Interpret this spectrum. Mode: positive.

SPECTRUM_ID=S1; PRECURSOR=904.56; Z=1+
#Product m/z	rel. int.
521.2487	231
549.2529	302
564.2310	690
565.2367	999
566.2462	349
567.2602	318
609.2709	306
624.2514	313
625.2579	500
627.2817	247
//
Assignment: No confident match or formula. Observed at 10.1 min.

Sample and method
Organism or sample type: Euphorbiaceae
MS platform: Q-Exactive Plus
Preparation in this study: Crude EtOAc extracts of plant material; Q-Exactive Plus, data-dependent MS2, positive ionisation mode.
Extract: ethyl acetate
Method: Q-Exactive Plus, ddMS2, positive mode
Material: plant crude extract
Setting: New Caledonia
Project: New Caledonian Euphorbiaceae part1
